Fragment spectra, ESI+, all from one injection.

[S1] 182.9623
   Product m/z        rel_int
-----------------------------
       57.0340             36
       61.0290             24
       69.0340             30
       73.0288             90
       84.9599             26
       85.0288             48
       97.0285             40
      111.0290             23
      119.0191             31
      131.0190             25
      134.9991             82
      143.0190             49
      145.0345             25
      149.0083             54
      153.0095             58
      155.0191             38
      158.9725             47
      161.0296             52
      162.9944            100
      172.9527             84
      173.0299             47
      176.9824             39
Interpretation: Not annotated. RT 0.2 min.

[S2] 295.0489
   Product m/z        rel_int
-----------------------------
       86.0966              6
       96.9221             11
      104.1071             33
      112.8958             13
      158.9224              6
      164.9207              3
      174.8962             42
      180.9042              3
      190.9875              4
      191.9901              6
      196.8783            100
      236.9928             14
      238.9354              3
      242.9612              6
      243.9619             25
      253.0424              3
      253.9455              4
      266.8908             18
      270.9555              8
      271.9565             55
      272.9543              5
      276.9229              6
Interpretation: Likely inorganic or metal-containing ion. RT 0.3 min.

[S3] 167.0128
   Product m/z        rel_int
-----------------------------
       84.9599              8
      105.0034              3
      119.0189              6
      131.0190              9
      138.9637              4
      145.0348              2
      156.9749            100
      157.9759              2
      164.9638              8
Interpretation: Likely inorganic or metal-containing ion. This scan alone may not settle the call. RT 0.3 min.

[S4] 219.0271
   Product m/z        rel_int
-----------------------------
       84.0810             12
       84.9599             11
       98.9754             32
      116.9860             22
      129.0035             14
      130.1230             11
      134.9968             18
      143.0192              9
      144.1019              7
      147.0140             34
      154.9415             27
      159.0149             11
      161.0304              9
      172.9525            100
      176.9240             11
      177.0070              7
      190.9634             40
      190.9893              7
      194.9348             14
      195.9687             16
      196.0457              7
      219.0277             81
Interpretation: No confident match or formula. RT 0.3 min.

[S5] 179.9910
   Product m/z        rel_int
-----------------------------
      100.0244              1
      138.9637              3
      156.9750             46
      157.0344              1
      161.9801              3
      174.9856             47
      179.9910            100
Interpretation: Likely inorganic or metal-containing ion. RT 0.3 min.

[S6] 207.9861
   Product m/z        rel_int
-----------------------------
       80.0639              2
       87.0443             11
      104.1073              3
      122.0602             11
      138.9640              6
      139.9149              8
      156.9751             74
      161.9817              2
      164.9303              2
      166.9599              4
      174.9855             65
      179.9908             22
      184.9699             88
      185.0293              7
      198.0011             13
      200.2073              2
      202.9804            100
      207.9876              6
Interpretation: Likely inorganic or metal-containing ion. RT 0.3 min.

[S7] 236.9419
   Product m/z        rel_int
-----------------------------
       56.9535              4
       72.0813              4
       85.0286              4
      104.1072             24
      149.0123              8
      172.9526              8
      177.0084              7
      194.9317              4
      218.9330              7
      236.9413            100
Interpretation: Likely inorganic or metal-containing ion. This scan alone may not settle the call. RT 0.3 min.

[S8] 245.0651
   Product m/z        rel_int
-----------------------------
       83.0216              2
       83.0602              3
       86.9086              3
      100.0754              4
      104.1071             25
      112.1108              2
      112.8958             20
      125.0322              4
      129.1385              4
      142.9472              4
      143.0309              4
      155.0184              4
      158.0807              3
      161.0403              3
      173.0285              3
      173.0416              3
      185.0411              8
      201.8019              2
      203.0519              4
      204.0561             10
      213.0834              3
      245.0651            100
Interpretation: Low-mass fragments fit 83.0602 C4H7N2+. RT 0.3 min.

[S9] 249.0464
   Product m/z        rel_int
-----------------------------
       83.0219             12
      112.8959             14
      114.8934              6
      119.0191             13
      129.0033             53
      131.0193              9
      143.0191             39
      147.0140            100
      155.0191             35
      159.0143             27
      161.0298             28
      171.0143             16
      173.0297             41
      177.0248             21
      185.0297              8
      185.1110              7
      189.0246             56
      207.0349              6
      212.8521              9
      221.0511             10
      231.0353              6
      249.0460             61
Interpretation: Precursor loses C2H4O2 to 189.0246. RT 0.3 min.

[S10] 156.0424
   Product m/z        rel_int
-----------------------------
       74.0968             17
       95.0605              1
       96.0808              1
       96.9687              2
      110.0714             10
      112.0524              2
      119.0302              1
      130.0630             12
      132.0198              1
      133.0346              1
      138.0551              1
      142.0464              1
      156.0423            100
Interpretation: No annotation. RT 0.3 min.

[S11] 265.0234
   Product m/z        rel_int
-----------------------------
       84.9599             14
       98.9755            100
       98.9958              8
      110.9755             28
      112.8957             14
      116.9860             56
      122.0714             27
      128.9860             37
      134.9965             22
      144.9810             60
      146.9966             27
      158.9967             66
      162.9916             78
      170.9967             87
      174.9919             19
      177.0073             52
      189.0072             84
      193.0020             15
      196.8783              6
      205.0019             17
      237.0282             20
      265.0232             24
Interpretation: Likely calcium adduct ion: CaC7H13O8+. RT 0.3 min.

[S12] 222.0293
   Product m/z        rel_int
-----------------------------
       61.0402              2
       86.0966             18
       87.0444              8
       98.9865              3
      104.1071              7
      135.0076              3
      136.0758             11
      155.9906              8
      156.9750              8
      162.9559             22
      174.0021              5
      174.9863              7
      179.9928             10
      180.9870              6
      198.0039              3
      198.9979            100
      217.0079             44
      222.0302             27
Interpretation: Precursor loses C3H9N to 162.9559. Fragments: 162.9559 C2H5KO4P+, 104.1071 C5H14NO+, 86.0966 C5H12N+. Tentative composition C5H14KNO4P+. Much of the strong signal is not assigned to this ion. RT 0.3 min.

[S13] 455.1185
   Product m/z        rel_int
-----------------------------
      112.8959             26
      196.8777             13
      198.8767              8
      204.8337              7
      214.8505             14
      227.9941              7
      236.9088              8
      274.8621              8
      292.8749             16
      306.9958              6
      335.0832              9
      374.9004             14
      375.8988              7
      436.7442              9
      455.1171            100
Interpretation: Tentative composition C17H28KN4O4S2+. Another ion of the same compound would help confirm this. RT 0.3 min.

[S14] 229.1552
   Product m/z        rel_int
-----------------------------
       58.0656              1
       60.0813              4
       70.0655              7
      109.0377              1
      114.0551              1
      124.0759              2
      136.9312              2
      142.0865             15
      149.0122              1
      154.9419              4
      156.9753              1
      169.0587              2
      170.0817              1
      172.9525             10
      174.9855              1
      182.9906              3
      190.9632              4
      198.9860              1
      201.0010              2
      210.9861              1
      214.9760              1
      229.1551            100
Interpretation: Main product ions: 142.0865 C7H12NO2+, 124.0759 C7H10NO+, 70.0655 C4H8N+, 60.0813 C3H10N+. Tentative composition C11H21N2O3+. RT 0.3 min.
Structure candidates for C11H20N2O3 [M]+, most likely first: Tmap, CC(C(=O)N1CCCC1C(=O)[O-])[N+](C)(C)C (0.24) | other (0.76)

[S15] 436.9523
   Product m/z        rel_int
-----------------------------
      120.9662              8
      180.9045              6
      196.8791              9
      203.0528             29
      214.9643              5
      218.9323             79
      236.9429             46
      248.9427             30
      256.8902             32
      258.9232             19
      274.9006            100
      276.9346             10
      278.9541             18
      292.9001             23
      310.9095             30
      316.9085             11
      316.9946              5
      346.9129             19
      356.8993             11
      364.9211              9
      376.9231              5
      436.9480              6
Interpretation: Likely inorganic or metal-containing ion. RT 0.3 min.

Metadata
Sample origin: Homo sapiens
Acquired on: Q Exactive
Preparation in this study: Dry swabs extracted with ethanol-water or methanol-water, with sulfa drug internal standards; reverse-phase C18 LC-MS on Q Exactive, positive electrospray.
This injection: method: C18 reverse phase, positive ESI, Q Exactive; clinical group: Staphylococcus aureus device infection; material: saliva swab; extract: methanol-water (4:1); treatment: bacteriophage therapy with antibiotics; time: day 11
Title: Bacteriophage
Keywords: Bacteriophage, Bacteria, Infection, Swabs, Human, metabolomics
